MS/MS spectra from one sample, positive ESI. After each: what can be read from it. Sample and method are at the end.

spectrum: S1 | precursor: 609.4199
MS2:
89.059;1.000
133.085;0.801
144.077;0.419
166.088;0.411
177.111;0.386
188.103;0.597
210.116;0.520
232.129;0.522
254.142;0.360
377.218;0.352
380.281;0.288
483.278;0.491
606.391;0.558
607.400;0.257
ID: By mass alone: 89.059 C4H9O2+. Often a marker: 89.059 (polyethylene glycol unit); isomers are possible. Eluted at 480 s.

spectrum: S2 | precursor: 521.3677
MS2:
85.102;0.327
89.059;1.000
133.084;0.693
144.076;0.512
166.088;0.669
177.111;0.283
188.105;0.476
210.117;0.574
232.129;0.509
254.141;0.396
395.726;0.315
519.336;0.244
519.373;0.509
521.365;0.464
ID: By mass alone: 89.059 C4H9O2+. Often a marker: 89.059 (polyethylene glycol unit); isomers are possible. Eluted at 486 s.

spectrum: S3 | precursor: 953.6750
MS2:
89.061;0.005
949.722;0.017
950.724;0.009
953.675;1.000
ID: Ion formula probably C48H98NaO16+. Another ion of the same compound would help confirm this. Eluted at 487 s.

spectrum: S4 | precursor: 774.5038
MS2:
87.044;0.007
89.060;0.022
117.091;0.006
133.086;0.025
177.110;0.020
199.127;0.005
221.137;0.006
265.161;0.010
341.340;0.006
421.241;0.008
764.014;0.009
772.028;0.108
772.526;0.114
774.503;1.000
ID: By mass alone: 133.086 C6H13O3+, 117.091 C6H13O2+, 89.060 C4H9O2+, 87.044 C4H7O2+. Often a marker: 133.086 (polyethylene glycol unit), 89.060 (polyethylene glycol unit); isomers are possible. Eluted at 472 s.

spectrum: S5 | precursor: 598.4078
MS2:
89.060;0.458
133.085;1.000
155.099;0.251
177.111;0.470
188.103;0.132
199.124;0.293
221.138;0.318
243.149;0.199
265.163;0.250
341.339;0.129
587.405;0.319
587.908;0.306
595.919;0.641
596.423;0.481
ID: By mass alone: 89.060 C4H9O2+. Often a marker: 89.060 (polyethylene glycol unit); isomers are possible. Eluted at 480 s.

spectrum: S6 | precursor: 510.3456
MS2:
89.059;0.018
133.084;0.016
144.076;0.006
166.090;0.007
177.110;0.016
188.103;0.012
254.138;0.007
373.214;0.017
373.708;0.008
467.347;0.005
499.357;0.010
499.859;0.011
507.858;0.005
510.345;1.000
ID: Ion formula probably C25H54NO5P2+. A better scan would help confirm this. Eluted at 487 s.

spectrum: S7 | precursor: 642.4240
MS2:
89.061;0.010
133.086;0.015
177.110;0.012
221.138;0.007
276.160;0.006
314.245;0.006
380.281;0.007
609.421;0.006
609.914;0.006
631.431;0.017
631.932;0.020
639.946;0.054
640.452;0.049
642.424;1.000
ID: By mass alone: 133.086 C6H13O3+. Often a marker: 133.086 (polyethylene glycol unit); isomers are possible. Eluted at 480 s.

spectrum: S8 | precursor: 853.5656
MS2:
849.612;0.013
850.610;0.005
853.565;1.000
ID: Ion formula probably C42H86KO14+. Another ion of the same compound would help confirm this. Eluted at 466 s.

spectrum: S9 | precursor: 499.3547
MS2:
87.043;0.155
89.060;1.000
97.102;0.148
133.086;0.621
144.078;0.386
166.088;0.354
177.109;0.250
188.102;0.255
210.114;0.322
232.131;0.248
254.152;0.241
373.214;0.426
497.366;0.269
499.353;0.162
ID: By mass alone: 133.086 C6H13O3+, 97.102 C7H13+, 89.060 C4H9O2+. Often a marker: 133.086 (polyethylene glycol unit), 89.060 (polyethylene glycol unit); isomers are possible. Eluted at 486 s.

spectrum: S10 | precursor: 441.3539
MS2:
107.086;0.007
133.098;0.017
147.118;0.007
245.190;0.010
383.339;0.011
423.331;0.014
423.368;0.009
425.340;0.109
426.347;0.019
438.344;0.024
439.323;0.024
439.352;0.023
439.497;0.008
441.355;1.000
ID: By mass alone: 107.086 C8H11+. Eluted at 468 s.

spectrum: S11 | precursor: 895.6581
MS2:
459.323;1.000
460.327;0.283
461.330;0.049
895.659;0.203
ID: Ion formula probably C60H88NaO4+. Estimated probability 0.53. Eluted at 471 s.

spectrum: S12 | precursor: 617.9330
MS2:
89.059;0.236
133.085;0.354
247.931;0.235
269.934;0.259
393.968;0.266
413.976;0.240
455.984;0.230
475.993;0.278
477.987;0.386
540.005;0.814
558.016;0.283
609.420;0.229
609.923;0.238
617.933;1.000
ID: Likely inorganic or metal-containing ion. A better scan would help confirm this. Estimated probability 0.78. Eluted at 481 s.

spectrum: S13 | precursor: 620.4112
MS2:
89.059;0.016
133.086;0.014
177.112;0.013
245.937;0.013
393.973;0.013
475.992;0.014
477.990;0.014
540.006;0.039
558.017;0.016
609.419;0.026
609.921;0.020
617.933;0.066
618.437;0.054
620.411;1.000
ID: By mass alone: 133.086 C6H13O3+, 89.059 C4H9O2+. Often a marker: 133.086 (polyethylene glycol unit), 89.059 (polyethylene glycol unit); isomers are possible. Eluted at 481 s.

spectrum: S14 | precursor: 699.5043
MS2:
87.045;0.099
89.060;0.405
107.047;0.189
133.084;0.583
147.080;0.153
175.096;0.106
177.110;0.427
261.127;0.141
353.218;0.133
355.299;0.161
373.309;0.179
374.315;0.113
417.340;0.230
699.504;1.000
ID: By mass alone: 89.060 C4H9O2+. Often a marker: 89.060 (polyethylene glycol unit); isomers are possible. Eluted at 470 s.

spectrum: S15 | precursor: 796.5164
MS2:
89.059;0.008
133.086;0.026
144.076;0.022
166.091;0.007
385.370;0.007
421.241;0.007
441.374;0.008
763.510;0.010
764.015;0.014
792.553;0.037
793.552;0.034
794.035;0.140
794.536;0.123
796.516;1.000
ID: By mass alone: 133.086 C6H13O3+, 89.059 C4H9O2+. Often a marker: 133.086 (polyethylene glycol unit); isomers are possible. Eluted at 473 s.

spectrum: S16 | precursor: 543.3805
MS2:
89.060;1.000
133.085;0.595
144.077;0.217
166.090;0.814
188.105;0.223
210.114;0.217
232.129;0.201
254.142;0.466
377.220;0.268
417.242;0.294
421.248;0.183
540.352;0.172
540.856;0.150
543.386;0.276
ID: By mass alone: 89.060 C4H9O2+. Often a marker: 89.060 (polyethylene glycol unit); isomers are possible. Eluted at 484 s.

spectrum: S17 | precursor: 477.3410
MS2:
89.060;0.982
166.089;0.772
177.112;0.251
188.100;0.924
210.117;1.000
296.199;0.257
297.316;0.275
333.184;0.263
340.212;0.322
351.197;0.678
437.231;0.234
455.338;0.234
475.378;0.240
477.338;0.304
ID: By mass alone: 89.060 C4H9O2+. Often a marker: 89.060 (polyethylene glycol unit); isomers are possible. Eluted at 488 s.

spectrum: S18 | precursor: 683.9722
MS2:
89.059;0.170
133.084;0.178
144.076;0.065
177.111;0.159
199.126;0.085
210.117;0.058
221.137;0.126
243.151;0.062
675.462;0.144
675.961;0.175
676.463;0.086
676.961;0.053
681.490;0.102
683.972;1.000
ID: By mass alone: 144.076 C5H10N3O2+, 89.059 C4H9O2+. Often a marker: 89.059 (polyethylene glycol unit); isomers are possible. Eluted at 477 s.

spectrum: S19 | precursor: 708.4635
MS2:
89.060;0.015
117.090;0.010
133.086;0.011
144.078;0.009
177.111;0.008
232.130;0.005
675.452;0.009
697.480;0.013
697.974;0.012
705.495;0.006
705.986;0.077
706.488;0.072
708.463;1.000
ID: By mass alone: 133.086 C6H13O3+, 89.060 C4H9O2+. Often a marker: 89.060 (polyethylene glycol unit); isomers are possible. Eluted at 477 s.

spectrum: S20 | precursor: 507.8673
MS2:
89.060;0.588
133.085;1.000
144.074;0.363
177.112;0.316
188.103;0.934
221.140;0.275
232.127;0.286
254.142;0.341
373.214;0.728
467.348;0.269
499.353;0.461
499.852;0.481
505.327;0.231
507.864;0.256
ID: By mass alone: 89.060 C4H9O2+. Often a marker: 89.060 (polyethylene glycol unit); isomers are possible. Eluted at 487 s.

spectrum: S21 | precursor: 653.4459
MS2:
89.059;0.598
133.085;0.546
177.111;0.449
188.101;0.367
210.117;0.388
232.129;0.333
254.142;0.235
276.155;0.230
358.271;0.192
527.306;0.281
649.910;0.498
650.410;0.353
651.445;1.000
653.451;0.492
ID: By mass alone: 89.059 C4H9O2+. Often a marker: 89.059 (polyethylene glycol unit); isomers are possible. Eluted at 478 s.

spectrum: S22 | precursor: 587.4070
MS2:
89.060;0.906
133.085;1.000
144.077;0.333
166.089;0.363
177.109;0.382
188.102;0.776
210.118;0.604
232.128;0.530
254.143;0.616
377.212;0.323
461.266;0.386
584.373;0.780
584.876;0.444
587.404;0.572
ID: By mass alone: 89.060 C4H9O2+. Often a marker: 89.060 (polyethylene glycol unit); isomers are possible. Eluted at 482 s.

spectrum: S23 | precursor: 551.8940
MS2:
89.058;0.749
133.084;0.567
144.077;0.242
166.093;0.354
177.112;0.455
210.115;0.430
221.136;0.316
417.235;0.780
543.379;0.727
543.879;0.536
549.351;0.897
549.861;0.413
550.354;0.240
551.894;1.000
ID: By mass alone: 144.077 C5H10N3O2+. Eluted at 485 s.

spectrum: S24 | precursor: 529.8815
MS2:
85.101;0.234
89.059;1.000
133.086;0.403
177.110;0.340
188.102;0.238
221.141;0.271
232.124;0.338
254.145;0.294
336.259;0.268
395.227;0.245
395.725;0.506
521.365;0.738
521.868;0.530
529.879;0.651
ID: By mass alone: 133.086 C6H13O3+, 89.059 C4H9O2+, 85.101 C6H13+. Often a marker: 133.086 (polyethylene glycol unit), 89.059 (polyethylene glycol unit); isomers are possible. Eluted at 486 s.

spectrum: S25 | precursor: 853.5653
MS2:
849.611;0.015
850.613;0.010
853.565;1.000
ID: Ion formula probably C42H86KO14+. Another ion of the same compound would help confirm this. Eluted at 465 s.

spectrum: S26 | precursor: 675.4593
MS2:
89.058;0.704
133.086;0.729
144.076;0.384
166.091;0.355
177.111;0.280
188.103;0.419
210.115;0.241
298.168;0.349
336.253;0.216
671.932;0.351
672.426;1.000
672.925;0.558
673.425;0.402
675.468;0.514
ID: By mass alone: 144.076 C5H10N3O2+, 133.086 C6H13O3+. Often a marker: 133.086 (polyethylene glycol unit); isomers are possible. Eluted at 478 s.

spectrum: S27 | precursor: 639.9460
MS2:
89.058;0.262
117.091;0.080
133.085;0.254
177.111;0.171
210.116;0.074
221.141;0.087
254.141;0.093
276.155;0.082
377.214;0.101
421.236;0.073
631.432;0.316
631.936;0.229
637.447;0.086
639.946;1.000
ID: By mass alone: 117.091 C6H13O2+. Eluted at 480 s.

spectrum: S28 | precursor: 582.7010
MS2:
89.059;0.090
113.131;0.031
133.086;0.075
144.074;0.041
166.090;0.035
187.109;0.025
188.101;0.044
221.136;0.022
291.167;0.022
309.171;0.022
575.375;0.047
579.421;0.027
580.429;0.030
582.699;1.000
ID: By mass alone: 133.086 C6H13O3+, 89.059 C4H9O2+. Often a marker: 133.086 (polyethylene glycol unit), 89.059 (polyethylene glycol unit); isomers are possible. Eluted at 469 s.

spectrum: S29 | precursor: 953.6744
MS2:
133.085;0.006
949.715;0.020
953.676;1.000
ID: The ion is C48H98NaO16+. Another ion of the same compound would help confirm this. Eluted at 488 s.
